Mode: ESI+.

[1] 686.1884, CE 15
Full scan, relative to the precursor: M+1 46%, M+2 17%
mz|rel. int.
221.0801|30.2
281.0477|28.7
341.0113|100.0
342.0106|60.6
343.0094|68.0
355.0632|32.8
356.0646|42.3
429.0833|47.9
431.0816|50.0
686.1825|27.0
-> Tentative formulas, best first: C29H36NO18+, score 0.36; C36H32NO13+, score 0.12. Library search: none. RT 1142 s.

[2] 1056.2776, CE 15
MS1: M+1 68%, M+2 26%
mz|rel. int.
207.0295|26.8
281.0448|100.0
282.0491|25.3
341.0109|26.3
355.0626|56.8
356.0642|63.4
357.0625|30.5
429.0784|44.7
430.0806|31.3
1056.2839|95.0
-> Reads as siloxane background ion. This scan alone may not settle the call. RT 1221 s.

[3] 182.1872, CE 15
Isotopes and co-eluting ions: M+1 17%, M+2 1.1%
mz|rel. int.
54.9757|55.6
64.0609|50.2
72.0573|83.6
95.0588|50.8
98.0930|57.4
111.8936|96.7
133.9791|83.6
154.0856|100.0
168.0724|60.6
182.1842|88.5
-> Formula: undetermined. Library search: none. RT 1321 s.

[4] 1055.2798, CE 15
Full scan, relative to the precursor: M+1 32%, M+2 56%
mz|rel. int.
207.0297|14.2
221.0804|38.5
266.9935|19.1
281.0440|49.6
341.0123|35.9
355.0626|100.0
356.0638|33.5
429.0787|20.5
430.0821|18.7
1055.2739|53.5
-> Reads as siloxane background ion. This scan alone may not settle the call. RT 1337 s.

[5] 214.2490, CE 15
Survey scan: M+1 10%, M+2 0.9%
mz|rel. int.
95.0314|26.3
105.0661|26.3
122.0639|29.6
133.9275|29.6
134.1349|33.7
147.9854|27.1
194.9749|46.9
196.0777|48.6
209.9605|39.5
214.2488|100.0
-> Formula: undetermined. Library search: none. RT 1467 s.

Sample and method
MS platform: Waters SYNAPT G2-S
